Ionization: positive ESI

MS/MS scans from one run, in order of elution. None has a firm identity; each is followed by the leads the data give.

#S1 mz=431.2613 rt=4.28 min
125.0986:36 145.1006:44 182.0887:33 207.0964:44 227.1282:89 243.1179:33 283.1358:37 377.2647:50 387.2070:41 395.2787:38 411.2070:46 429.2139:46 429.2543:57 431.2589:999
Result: Best ion formula, uncertain: C20H40NaO8+.

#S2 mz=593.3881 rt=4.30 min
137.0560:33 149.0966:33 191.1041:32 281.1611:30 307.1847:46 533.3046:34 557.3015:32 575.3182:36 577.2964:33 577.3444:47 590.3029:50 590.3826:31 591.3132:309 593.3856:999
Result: Unknown.

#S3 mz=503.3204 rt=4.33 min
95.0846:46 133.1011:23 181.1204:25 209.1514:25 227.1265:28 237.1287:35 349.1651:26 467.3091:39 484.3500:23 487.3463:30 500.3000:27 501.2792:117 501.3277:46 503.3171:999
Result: Small ions: 133.1011 C10H13+.

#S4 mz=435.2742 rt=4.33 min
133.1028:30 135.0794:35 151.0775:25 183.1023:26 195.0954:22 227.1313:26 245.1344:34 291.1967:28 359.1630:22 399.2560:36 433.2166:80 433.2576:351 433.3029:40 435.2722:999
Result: Best ion formula, uncertain: C25H39O6+. This scan alone may not settle the call.

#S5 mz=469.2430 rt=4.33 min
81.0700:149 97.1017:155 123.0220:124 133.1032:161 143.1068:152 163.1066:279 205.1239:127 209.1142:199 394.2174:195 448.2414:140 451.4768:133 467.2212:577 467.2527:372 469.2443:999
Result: Small ions: 143.1068 C8H15O2+, 97.1017 C7H13+, 81.0700 C6H9+.

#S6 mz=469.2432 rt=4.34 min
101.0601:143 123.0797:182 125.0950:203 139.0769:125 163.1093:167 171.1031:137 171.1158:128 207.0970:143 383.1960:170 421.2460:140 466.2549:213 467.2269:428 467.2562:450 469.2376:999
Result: Small ions: 171.1158 C13H15+, 101.0601 C5H9O2+.

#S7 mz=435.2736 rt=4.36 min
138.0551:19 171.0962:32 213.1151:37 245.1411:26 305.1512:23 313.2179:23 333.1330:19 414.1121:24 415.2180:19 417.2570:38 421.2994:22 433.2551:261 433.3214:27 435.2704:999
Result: Best ion formula, uncertain: C23H40NaO6+. This scan alone may not settle the call.

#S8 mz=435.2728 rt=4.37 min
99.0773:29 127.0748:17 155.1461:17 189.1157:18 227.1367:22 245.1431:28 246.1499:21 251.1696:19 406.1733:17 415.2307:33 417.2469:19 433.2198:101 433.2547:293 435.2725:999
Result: Best ion formula, uncertain: C23H40NaO6+. This scan alone may not settle the call.
